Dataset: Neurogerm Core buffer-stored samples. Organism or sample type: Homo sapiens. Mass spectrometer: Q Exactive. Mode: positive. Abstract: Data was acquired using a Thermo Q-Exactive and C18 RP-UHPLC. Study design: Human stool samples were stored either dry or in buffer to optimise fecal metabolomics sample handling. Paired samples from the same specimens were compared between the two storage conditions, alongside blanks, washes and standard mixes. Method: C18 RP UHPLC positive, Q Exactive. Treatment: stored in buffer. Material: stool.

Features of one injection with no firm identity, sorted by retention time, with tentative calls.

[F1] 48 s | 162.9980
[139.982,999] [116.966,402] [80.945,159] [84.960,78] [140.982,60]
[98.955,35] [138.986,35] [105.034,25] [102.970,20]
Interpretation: Reads as inorganic or metal-containing ion.

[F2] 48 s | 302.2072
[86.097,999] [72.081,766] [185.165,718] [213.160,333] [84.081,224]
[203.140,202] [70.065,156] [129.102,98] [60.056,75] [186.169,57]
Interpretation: Tentatively Ile-Val-Ala, CCC(C)C(N)C(=O)NC(C(=O)NC(C)C(=O)O)C(C)C or a related isomer (C14H27N3O4, [M+H]+).
Chance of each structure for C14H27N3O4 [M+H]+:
- Ile-Val-Ala, CCC(C)C(N)C(=O)NC(C(=O)NC(C)C(=O)O)C(C)C 24%
- Val-Ile-Ala, CCC(C)C(NC(=O)C(N)C(C)C)C(=O)NC(C)C(=O)O 4%
- Leu-Val-Ala, CC(C)CC(N)C(=O)NC(C(=O)NC(C)C(=O)O)C(C)C 3%
- other 69%

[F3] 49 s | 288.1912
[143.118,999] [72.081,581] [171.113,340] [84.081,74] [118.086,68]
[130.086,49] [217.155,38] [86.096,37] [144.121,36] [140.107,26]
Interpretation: Peaks explained: 171.113 C8H15N2O2+, 143.118 C7H15N2O+, 130.086 C6H12NO2+, 118.086 C5H12NO2+, 84.081 C5H10N+, 72.081 C4H10N+. Tentatively Ala-Val-Val, CC(N)C(=O)NC(C(=O)NC(C(=O)O)C(C)C)C(C)C or a related isomer (C13H25N3O4, [M+H]+).
Chance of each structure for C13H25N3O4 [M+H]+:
- Ala-Val-Val, CC(N)C(=O)NC(C(=O)NC(C(=O)O)C(C)C)C(C)C 63%
- other 37%

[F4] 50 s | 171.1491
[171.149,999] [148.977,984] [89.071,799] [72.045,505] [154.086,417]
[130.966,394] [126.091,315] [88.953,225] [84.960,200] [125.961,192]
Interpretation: Main product ions: 89.071 C3H9N2O+, 72.045 C3H6NO+. Best ion formula, uncertain: C9H19N2O+.

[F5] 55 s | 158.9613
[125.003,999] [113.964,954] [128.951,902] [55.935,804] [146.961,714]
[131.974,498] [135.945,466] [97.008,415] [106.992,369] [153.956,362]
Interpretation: Reads as inorganic or metal-containing ion.

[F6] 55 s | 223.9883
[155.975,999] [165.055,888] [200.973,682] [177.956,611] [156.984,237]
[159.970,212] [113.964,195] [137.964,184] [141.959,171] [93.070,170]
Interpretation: Reads as inorganic or metal-containing ion.

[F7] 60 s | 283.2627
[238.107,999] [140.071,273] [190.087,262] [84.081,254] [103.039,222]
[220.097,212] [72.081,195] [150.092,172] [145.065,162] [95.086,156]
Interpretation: Small ions: 95.086 C7H11+, 72.081 C4H10N+.

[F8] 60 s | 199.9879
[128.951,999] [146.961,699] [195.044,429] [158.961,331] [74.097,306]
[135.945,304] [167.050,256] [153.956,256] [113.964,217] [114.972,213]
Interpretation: Reads as inorganic or metal-containing ion.

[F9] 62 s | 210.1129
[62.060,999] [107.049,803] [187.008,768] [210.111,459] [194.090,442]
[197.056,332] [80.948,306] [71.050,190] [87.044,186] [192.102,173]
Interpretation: Best ion formula, uncertain: C11H16NO3+.

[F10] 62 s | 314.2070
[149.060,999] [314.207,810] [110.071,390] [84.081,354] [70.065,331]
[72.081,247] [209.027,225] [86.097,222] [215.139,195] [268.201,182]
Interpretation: Main product ions: 149.060 C9H9O2+, 110.071 C5H8N3+, 84.081 C5H10N+. Best ion formula, uncertain: C15H28N3O4+.

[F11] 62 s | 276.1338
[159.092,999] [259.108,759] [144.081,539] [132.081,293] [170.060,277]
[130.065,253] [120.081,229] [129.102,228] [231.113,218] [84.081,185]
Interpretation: Fragments: 259.108 C14H15N2O3+, 159.092 C10H11N2+, 144.081 C10H10N+, 132.081 C9H10N+. Tentatively tryptophylalanine, CC(NC(=O)C(N)Cc1c[nH]c2ccccc12)C(=O)O or a related isomer (C14H17N3O3, [M+H]+). Class: Carboxylic acids and derivatives.
Chance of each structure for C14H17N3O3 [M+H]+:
- tryptophylalanine, CC(NC(=O)C(N)Cc1c[nH]c2ccccc12)C(=O)O 64%
- Alanyl-tryptophan, CC(N)C(=O)NC(Cc1c[nH]c2ccccc12)C(=O)O 4%
- other 32%

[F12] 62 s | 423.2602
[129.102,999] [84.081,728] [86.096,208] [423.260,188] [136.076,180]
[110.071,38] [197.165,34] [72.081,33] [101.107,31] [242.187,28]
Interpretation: Assigned ions: 129.102 C6H13N2O+, 84.081 C5H10N+. Ion C21H35N4O5+, likely [M+H]+ of C21H34N4O5; structure open. Class: Polypeptides.
Chance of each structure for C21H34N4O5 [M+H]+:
- Lys-Tyr-Leu, CC(C)CC(NC(=O)C(Cc1ccc(O)cc1)NC(=O)C(N)CCCCN)C(=O)O 30%
- Lys-Tyr-Ile, CCC(C)C(NC(=O)C(Cc1ccc(O)cc1)NC(=O)C(N)CCCCN)C(=O)O 14%
- other 56%

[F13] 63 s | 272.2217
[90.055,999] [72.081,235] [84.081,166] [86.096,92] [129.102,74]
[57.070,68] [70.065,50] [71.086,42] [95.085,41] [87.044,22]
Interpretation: Fragments: 90.055 C3H8NO2+, 84.081 C5H10N+, 72.081 C4H10N+. Ion C15H30NO3+, likely [M+H]+ of C15H29NO3; structure open. Class: Carboxylic acids and derivatives.
Chance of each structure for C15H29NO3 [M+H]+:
- 2-(dodecanoylamino)propanoic acid, CCCCCCCCCCCC(=O)NC(C)C(=O)O 21%
- N-Dodecanoyl-N-methylglycine, CCCCCCCCCCCC(=O)N(C)CC(=O)O 5%
- other 74%

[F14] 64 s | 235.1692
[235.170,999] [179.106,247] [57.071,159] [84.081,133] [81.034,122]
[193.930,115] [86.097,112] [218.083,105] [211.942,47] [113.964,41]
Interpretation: Precursor loses C4H8 to 179.106. Small ions: 86.097 C5H12N+, 84.081 C5H10N+, 81.034 C5H5O+. Often a marker: 86.097 (leucine or isoleucine immonium), 84.081 (lysine or pipecolate immonium); isomers are possible.

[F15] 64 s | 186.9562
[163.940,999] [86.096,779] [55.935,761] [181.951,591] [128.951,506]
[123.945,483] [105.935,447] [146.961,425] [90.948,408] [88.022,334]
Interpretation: Reads as inorganic or metal-containing ion.

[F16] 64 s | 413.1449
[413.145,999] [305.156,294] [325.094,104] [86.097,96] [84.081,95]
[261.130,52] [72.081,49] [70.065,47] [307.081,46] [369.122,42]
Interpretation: Small ions: 86.097 C5H12N+, 84.081 C5H10N+, 72.081 C4H10N+. Often a marker: 86.097 (leucine or isoleucine immonium), 84.081 (lysine or pipecolate immonium); isomers are possible.

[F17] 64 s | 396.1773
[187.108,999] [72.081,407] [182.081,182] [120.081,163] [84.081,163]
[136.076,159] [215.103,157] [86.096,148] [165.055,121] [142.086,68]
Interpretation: Main product ions: 187.108 C8H15N2O3+, 182.081 C9H12NO3+, 136.076 C8H10NO+, 120.081 C8H10N+, 84.081 C5H10N+, 72.081 C4H10N+. Tentatively Asp-Val-Tyr, CC(C)C(NC(=O)C(N)CC(=O)O)C(=O)NC(Cc1ccc(O)cc1)C(=O)O or a related isomer (C18H25N3O7, [M+H]+). Class: Polypeptides.
Chance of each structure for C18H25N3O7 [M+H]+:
- Asp-Val-Tyr, CC(C)C(NC(=O)C(N)CC(=O)O)C(=O)NC(Cc1ccc(O)cc1)C(=O)O 59%
- Val-Asp-Tyr, CC(C)C(N)C(=O)NC(CC(=O)O)C(=O)NC(Cc1ccc(O)cc1)C(=O)O 6%
- other 35%

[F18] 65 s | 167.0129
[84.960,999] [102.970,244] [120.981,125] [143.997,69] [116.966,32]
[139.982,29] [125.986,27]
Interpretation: Reads as inorganic or metal-containing ion.

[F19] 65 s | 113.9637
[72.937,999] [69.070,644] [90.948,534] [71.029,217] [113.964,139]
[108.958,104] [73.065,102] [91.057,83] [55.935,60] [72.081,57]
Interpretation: Likely iron adduct ion: FeC2H4NO+. A better scan would help confirm this.

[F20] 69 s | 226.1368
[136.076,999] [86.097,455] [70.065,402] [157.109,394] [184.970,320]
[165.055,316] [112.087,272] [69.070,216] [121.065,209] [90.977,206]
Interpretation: Small ions: 112.087 C5H10N3+, 86.097 C5H12N+, 70.065 C4H8N+. Often a marker: 86.097 (leucine or isoleucine immonium), 70.065 (proline immonium); isomers are possible.

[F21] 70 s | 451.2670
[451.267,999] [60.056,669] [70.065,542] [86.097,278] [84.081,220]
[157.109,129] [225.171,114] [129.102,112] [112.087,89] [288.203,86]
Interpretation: Assigned ions: 157.109 C6H13N4O+, 86.097 C5H12N+, 84.081 C5H10N+, 70.065 C4H8N+. Ion C21H35N6O5+, likely [M+H]+ of C21H34N6O5; structure open. Class: Polypeptides.
Chance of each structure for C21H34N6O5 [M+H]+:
- arginyl-isoleucyl-tyrosine, CCC(C)C(NC(=O)C(N)CCCNC(=N)N)C(=O)NC(Cc1ccc(O)cc1)C(=O)O 16%
- Arg-Leu-Tyr, CC(C)CC(NC(=O)C(N)CCCN=C(N)N)C(=O)NC(Cc1ccc(O)cc1)C(=O)O 9%
- other 75%

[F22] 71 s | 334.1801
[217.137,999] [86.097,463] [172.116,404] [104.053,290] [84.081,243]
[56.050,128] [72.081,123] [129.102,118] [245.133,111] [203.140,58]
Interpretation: Fragments: 217.137 C10H21N2OS+, 172.116 C9H18NS+, 104.053 C4H10NS+, 86.097 C5H12N+, 84.081 C5H10N+, 56.050 C3H6N+. Tentatively Met-Leu-Ala, CSCCC(N)C(=O)NC(CC(C)C)C(=O)NC(C)C(=O)O or a related isomer (C14H27N3O4S, [M+H]+).
Chance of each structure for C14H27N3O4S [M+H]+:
- Met-Leu-Ala, CSCCC(N)C(=O)NC(CC(C)C)C(=O)NC(C)C(=O)O 14%
- Met-Ile-Ala, CCC(C)C(NC(=O)C(N)CCSC)C(=O)NC(C)C(=O)O 9%
- other 77%

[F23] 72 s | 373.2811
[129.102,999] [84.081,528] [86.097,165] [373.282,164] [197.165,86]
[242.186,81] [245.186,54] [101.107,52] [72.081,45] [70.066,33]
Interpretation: Assigned ions: 129.102 C6H13N2O+, 84.081 C5H10N+. Tentatively Leu-Lys-Leu, CC(C)CC(N)C(=O)NC(CCCCN)C(=O)NC(CC(C)C)C(=O)O or a related isomer (C18H36N4O4, [M+H]+). Class: Polypeptides.

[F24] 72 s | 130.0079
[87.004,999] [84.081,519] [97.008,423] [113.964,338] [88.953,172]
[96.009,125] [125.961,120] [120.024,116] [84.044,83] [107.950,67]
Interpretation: Unknown.

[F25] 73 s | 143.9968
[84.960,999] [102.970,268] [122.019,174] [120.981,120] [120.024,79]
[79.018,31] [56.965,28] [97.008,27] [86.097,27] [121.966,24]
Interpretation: Reads as inorganic or metal-containing ion.

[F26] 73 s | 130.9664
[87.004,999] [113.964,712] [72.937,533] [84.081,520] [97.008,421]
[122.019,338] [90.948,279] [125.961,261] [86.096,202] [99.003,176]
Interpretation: Likely iron adduct ion: FeC2H5NO2+.

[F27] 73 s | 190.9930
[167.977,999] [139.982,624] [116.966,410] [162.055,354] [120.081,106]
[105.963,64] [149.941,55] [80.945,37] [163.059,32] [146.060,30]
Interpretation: Reads as inorganic or metal-containing ion.

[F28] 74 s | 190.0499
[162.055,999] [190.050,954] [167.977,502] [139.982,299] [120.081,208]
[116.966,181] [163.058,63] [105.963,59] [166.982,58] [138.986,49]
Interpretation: Likely Kynurenic acid, O=C(O)c1cc(=O)c2ccccc2[nH]1 (C10H7NO3, [M+H]+).

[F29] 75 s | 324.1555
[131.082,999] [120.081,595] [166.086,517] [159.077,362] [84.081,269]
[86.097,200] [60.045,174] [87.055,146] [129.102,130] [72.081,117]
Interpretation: Likely Ala-Ser-Phe, CC(N)C(=O)NC(CO)C(=O)NC(Cc1ccccc1)C(=O)O or a close isomer (C15H21N3O5, [M+H]+). Class: Polypeptides.
Chance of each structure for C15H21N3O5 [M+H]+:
- Ala-Ser-Phe, CC(N)C(=O)NC(CO)C(=O)NC(Cc1ccccc1)C(=O)O 74%
- other 26%

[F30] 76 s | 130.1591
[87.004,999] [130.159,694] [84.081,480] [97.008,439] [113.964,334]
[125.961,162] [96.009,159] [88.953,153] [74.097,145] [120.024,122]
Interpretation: Best ion formula, uncertain: C8H20N+. A better scan would help confirm this. Much of the strong signal is not assigned to this ion.

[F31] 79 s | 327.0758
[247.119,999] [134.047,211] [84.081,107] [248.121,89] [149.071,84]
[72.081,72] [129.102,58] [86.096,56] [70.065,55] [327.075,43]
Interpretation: Best ion formula, uncertain: C12H20KN2O4S+. Another ion of the same compound would help confirm this.

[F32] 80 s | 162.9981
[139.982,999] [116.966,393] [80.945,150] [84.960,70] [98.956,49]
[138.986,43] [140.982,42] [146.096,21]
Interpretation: Reads as inorganic or metal-containing ion.

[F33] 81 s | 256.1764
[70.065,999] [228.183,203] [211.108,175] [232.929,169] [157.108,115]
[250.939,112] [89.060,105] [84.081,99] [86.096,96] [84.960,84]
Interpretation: Best ion formula, uncertain: C10H26NO6+. This spectrum alone may not be enough to confirm it.

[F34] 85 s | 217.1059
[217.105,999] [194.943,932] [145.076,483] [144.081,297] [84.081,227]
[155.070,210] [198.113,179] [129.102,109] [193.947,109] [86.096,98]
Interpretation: Small ions: 86.096 C5H12N+, 84.081 C5H10N+. Often a marker: 84.081 (lysine or pipecolate immonium); isomers are possible.
